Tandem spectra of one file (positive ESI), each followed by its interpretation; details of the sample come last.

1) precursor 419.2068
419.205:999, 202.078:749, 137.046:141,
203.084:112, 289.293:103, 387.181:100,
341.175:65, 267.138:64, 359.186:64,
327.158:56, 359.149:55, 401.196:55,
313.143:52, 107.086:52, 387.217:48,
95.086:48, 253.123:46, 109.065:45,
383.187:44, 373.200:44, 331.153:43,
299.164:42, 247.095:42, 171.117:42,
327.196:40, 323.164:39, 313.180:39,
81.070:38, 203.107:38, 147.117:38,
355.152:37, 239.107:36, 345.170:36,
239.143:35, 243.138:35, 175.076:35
Ion C23H31O7+, likely [M+H]+ of C23H30O7; structure open. (p = 0.79). Elutes at 523 s.
Structure candidates for C23H30O7 [M+H]+, most likely first: CCOC1CC(C(=O)OC)C2(C)CCC3C(=O)OC(c4ccoc4)CC3(C)C2C1=O (0.20); something else (0.80)
Peak assignments: m/z 419.205 C23H31O7+ precursor; m/z 401.196 C23H29O6+ loss of H2O; m/z 387.181 C22H27O6+ loss of CH4O; m/z 373.200 C22H29O5+ loss of CH2O2; m/z 359.186 C21H27O5+ loss of C2H4O2; m/z 359.149 C20H23O6+ loss of C3H8O; m/z 345.170 C20H25O5+ loss of C3H6O2; m/z 341.175 C21H25O4+ loss of C2H6O3; m/z 327.196 C21H27O3+ loss of C2H4O4; m/z 327.158 C20H23O4+ loss of C3H8O3; m/z 323.164 C21H23O3+ loss of C2H8O4; m/z 313.180 C20H25O3+; m/z 313.143 C19H21O4+; m/z 299.164 C19H23O3+; m/z 267.138 C18H19O2+; m/z 253.123 C17H17O2+; m/z 243.138 C16H19O2+; m/z 239.143 C17H19O+; m/z 239.107 C16H15O2+; m/z 203.107 C13H15O2+; m/z 175.076 C11H11O2+; m/z 171.117 C13H15+; m/z 147.117 C11H15+; m/z 109.065 C7H9O+; m/z 107.086 C8H11+; m/z 95.086 C7H11+; m/z 81.070 C6H9+

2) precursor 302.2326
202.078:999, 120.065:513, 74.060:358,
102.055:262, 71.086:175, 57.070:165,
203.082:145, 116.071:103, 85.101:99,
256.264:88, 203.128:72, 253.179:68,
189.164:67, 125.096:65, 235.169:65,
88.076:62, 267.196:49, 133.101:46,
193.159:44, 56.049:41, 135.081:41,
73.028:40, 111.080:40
The ion is C16H32NO4+. (p = 0.99). Elutes at 520 s.
Peak assignments: m/z 267.196 C16H27O3+ loss of H2O + NH3; m/z 253.179 C15H25O3+ loss of CH7NO; m/z 235.169 C15H23O2+ loss of CH9NO2; m/z 203.128 C10H19O4+ loss of C6H13N; m/z 193.159 C13H21O+; m/z 189.164 C14H21+; m/z 135.081 C9H11O+; m/z 133.101 C10H13+; m/z 125.096 C8H13O+; m/z 111.080 C7H11O+; m/z 85.101 C6H13+; m/z 73.028 C3H5O2+; m/z 71.086 C5H11+; m/z 57.070 C4H9+

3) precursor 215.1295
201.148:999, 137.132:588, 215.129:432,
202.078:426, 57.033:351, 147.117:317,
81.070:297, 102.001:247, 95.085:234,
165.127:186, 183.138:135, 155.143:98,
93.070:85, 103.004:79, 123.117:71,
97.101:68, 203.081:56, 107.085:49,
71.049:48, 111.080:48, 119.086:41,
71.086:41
Best ion formula, uncertain: C11H20NOS+. The selected precursor is its M+1 isotope peak. (p = 0.82). Elutes at 529 s.

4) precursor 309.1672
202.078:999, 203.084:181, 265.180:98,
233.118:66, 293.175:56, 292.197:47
The ion is C15H26NaO5+. Another ion of the same compound would help confirm this. Much of the strong signal is not assigned to this ion. Elutes at 525 s.

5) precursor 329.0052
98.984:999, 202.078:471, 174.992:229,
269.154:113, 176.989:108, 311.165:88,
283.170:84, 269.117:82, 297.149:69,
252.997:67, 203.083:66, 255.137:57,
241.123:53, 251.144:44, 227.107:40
Ion C9H19Cl3O4P+, likely [M+H]+ of C9H18Cl3O4P; structure open. The selected precursor is its M+2 isotope peak. (p = 0.72). Elutes at 522 s.

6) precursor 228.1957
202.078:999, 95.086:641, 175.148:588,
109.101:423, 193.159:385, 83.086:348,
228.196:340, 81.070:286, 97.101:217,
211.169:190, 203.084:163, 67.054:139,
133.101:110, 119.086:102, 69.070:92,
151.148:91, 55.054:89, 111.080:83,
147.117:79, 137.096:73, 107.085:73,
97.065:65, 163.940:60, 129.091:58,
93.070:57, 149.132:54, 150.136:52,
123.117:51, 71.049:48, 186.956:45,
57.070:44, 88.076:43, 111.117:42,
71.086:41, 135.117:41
The ion is C13H26NO2+. (p = 1.00). Elutes at 528 s.
Peak assignments: m/z 228.196 C13H26NO2+ precursor; m/z 211.169 C13H23O2+ loss of NH3; m/z 193.159 C13H21O+ loss of H2O + NH3; m/z 175.148 C13H19+ loss of 2 H2O + NH3; m/z 151.148 C11H19+ loss of C2H7NO2; m/z 149.132 C11H17+ loss of C2H9NO2; m/z 147.117 C11H15+ loss of C2H11NO2; m/z 135.117 C10H15+ loss of C3H11NO2; m/z 133.101 C10H13+ loss of C3H13NO2; m/z 129.091 C7H13O2+ loss of C6H13N; m/z 123.117 C9H15+; m/z 119.086 C9H11+; m/z 111.117 C8H15+; m/z 111.080 C7H11O+; m/z 109.101 C8H13+; m/z 107.085 C8H11+; m/z 97.101 C7H13+; m/z 97.065 C6H9O+; m/z 95.086 C7H11+; m/z 93.070 C7H9+; m/z 88.076 C4H10NO+; m/z 83.086 C6H11+; m/z 81.070 C6H9+; m/z 71.086 C5H11+; m/z 71.049 C4H7O+; m/z 69.070 C5H9+; m/z 67.054 C5H7+; m/z 57.070 C4H9+; m/z 55.054 C4H7+

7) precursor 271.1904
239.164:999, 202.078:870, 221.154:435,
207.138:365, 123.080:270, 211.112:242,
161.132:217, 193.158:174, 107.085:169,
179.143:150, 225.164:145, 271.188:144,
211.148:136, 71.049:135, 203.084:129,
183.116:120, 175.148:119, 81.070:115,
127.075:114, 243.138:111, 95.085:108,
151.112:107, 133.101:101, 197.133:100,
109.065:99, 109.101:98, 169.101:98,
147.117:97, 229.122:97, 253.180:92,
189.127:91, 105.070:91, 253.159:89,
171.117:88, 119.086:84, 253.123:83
Ion C15H27O4+, likely [M+H]+ of C15H26O4; structure open. (p = 0.87). Elutes at 525 s.
Peak assignments: m/z 271.188 C15H27O4+ precursor; m/z 253.180 C15H25O3+ loss of H2O; m/z 239.164 C14H23O3+ loss of CH4O; m/z 221.154 C14H21O2+ loss of CH6O2; m/z 207.138 C13H19O2+ loss of C2H8O2; m/z 193.158 C13H21O+ loss of C2H6O3; m/z 189.127 C13H17O+ loss of C2H10O3; m/z 183.116 C14H15+ loss of CH12O4; m/z 179.143 C12H19O+ loss of C3H8O3; m/z 175.148 C13H19+ loss of C2H8O4; m/z 171.117 C13H15+; m/z 169.101 C13H13+; m/z 161.132 C12H17+; m/z 151.112 C10H15O+; m/z 147.117 C11H15+; m/z 133.101 C10H13+; m/z 127.075 C7H11O2+; m/z 123.080 C8H11O+; m/z 119.086 C9H11+; m/z 109.101 C8H13+; m/z 109.065 C7H9O+; m/z 107.085 C8H11+; m/z 105.070 C8H9+; m/z 95.085 C7H11+; m/z 81.070 C6H9+; m/z 71.049 C4H7O+

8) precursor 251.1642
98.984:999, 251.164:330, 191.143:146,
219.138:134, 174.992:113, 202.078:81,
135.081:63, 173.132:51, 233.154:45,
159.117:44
Ion C15H23O3+, likely [M+H]+ of C15H22O3; structure open. Much of the strong signal is not assigned to this ion. Elutes at 518 s.

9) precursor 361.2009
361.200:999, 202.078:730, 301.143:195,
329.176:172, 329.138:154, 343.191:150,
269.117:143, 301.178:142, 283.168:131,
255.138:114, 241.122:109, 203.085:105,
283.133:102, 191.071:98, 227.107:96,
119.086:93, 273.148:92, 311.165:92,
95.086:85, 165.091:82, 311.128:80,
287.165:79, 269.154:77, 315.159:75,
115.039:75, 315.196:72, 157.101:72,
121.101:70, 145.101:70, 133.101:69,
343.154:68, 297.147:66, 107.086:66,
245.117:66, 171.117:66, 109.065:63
Best ion formula, uncertain: C21H29O5+. (p = 0.72). Elutes at 518 s.
Peak assignments: m/z 361.200 C21H29O5+ precursor; m/z 343.191 C21H27O4+ loss of H2O; m/z 329.176 C20H25O4+ loss of CH4O; m/z 315.196 C20H27O3+ loss of CH2O2; m/z 315.159 C19H23O4+ loss of C2H6O; m/z 311.165 C20H23O3+ loss of CH6O2; m/z 301.143 C18H21O4+ loss of C3H8O; m/z 287.165 C18H23O3+ loss of C3H6O2; m/z 283.168 C19H23O2+ loss of C2H6O3; m/z 283.133 C18H19O3+ loss of C3H10O2; m/z 273.148 C17H21O3+ loss of C4H8O2; m/z 269.154 C18H21O2+ loss of C3H8O3; m/z 255.138 C17H19O2+; m/z 245.117 C15H17O3+; m/z 241.122 C16H17O2+; m/z 227.107 C15H15O2+; m/z 191.071 C11H11O3+; m/z 171.117 C13H15+; m/z 165.091 C10H13O2+; m/z 157.101 C12H13+; m/z 145.101 C11H13+; m/z 133.101 C10H13+; m/z 121.101 C9H13+; m/z 119.086 C9H11+; m/z 115.039 C5H7O3+; m/z 109.065 C7H9O+; m/z 107.086 C8H11+; m/z 95.086 C7H11+

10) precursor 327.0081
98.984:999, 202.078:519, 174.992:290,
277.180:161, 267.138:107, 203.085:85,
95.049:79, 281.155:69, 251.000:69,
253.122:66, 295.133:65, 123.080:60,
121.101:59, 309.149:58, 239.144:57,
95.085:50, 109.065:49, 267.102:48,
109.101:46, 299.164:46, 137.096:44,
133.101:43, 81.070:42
Ion C9H19Cl3O4P+, likely [M+H]+ of C9H18Cl3O4P; structure open. (p = 0.83). Elutes at 523 s.
Structure candidates for C9H18Cl3O4P [M+H]+, most likely first: Tris(1-chloro-2-propyl)phosphate, CC(CCl)OP(=O)(OC(C)CCl)OC(C)CCl (0.18); Tris(2-chloropropyl) phosphate, CC(Cl)COP(=O)(OCC(C)Cl)OCC(C)Cl (0.14); something else (0.68)
Peak assignments: m/z 137.096 C9H13O+; m/z 123.080 C8H11O+; m/z 121.101 C9H13+; m/z 109.101 C8H13+; m/z 109.065 C7H9O+; m/z 95.085 C7H11+; m/z 95.049 C6H7O+; m/z 81.070 C6H9+

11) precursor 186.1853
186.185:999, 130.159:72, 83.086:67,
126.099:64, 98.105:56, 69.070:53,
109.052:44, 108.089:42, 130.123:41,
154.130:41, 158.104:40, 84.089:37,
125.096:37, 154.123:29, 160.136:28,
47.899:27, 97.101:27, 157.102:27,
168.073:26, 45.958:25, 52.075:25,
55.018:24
Best ion formula, uncertain: C11H24NO+. Elutes at 526 s.

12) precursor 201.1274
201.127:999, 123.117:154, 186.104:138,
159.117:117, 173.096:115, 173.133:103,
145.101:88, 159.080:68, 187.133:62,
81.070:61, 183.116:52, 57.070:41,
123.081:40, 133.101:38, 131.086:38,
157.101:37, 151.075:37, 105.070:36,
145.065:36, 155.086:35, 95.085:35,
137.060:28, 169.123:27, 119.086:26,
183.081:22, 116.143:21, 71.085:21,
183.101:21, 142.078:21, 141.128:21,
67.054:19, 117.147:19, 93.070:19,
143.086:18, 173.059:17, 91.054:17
The ion is C14H17O+. (p = 1.00). Elutes at 517 s.
Peak assignments: m/z 201.127 C14H17O+ precursor; m/z 186.104 C13H14O+•; m/z 183.116 C14H15+ loss of H2O; m/z 173.133 C13H17+ loss of CO; m/z 173.096 C12H13O+ loss of C2H4; m/z 159.117 C12H15+ loss of C2H2O; m/z 159.080 C11H11O+ loss of C3H6; m/z 157.101 C12H13+ loss of C2H4O; m/z 155.086 C12H11+ loss of C2H6O; m/z 145.101 C11H13+ loss of C3H4O; m/z 145.065 C10H9O+ loss of C4H8; m/z 143.086 C11H11+ loss of C3H6O; m/z 142.078 C11H10+•; m/z 133.101 C10H13+ loss of C4H4O; m/z 131.086 C10H11+ loss of C4H6O; m/z 123.081 C8H11O+ loss of C6H6; m/z 119.086 C9H11+ loss of C5H6O; m/z 105.070 C8H9+ loss of C6H8O; m/z 95.085 C7H11+; m/z 93.070 C7H9+; m/z 91.054 C7H7+; m/z 81.070 C6H9+; m/z 71.085 C5H11+; m/z 67.054 C5H7+; m/z 57.070 C4H9+

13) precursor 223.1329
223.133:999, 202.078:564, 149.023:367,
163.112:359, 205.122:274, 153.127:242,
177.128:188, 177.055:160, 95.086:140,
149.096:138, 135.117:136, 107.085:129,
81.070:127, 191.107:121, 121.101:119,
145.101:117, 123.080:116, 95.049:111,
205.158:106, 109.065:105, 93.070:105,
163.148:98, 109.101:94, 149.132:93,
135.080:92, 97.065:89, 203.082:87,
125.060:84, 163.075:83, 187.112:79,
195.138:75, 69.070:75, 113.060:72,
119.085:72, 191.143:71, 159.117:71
The ion is C13H19O3+. (p = 1.00). Elutes at 526 s.
Peak assignments: m/z 223.133 C13H19O3+ precursor; m/z 205.122 C13H17O2+ loss of H2O; m/z 195.138 C12H19O2+ loss of CO; m/z 191.107 C12H15O2+ loss of CH4O; m/z 187.112 C13H15O+ loss of 2 H2O; m/z 177.128 C12H17O+ loss of CH2O2; m/z 163.112 C11H15O+ loss of C2H4O2; m/z 163.075 C10H11O2+ loss of C3H8O; m/z 159.117 C12H15+ loss of CH2O2 + H2O; m/z 153.127 C10H17O+ loss of C3H2O2; m/z 149.132 C11H17+ loss of C2H2O3; m/z 149.096 C10H13O+ loss of C3H6O2; m/z 145.101 C11H13+ loss of C2H6O3; m/z 135.117 C10H15+ loss of C3H4O3; m/z 135.080 C9H11O+ loss of C4H8O2; m/z 125.060 C7H9O2+ loss of C6H10O; m/z 123.080 C8H11O+; m/z 121.101 C9H13+; m/z 119.085 C9H11+; m/z 113.060 C6H9O2+; m/z 109.101 C8H13+; m/z 109.065 C7H9O+; m/z 107.085 C8H11+; m/z 97.065 C6H9O+; m/z 95.086 C7H11+; m/z 95.049 C6H7O+; m/z 93.070 C7H9+; m/z 81.070 C6H9+; m/z 69.070 C5H9+

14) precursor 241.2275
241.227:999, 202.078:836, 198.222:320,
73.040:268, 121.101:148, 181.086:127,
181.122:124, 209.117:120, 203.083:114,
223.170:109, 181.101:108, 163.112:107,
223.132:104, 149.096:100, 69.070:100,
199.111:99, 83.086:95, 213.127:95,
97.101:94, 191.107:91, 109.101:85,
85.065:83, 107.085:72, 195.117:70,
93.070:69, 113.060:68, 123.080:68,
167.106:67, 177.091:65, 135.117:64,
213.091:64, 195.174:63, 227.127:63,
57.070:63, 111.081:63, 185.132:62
Best ion formula, uncertain: C14H29N2O+. The call may need more than this one scan. Elutes at 520 s.

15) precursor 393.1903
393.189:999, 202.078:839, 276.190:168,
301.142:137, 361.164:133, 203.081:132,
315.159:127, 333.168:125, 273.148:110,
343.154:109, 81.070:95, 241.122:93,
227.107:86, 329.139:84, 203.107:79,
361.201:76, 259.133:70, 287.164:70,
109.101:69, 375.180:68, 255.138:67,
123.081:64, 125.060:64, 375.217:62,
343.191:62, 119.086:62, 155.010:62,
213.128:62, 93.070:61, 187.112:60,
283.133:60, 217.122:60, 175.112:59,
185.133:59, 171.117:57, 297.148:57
Precursor loses CH4O to 361.164, C2H4O2 to 333.168. Formula candidates: C21H29O7+ (score 0.78, explains 78%). The first would be C21H28O7 as [M+H]+. Under C21H29O7+: assigned ions: 375.180 C21H27O6+, 361.164 C20H25O6+, 343.154 C20H23O5+, 329.139 C19H21O5+, 315.159 C19H23O4+, 297.148 C19H21O3+, 287.164 C18H23O3+, 283.133 C18H19O3+, 273.148 C17H21O3+, 259.133 C16H19O3+, 255.138 C17H19O2+, 241.122 C16H17O2+, 227.107 C15H15O2+, 217.122 C14H17O2+, 213.128 C15H17O+, 203.107 C13H15O2+, 187.112 C13H15O+, 185.133 C14H17+, 175.112 C12H15O+, 171.117 C13H15+, 125.060 C7H9O2+, 123.081 C8H11O+, 119.086 C9H11+, 109.101 C8H13+, 93.070 C7H9+, 81.070 C6H9+. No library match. Elutes at 518 s.

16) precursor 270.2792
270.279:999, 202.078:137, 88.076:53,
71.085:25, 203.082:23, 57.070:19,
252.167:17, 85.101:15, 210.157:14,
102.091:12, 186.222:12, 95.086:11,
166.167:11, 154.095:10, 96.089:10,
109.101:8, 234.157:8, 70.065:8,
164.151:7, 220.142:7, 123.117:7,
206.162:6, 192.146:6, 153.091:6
Ion C17H36NO+, likely [M+H]+ of C17H35NO; structure open. Elutes at 522 s.

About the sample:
Listed for the study as a whole: Synechococcus, environmental samples
Acquired on: Orbitrap Exploris 480
Method: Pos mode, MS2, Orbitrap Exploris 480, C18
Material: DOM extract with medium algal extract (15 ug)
Data set: DOM Interlab Ring Trial LCMS - Lab 26
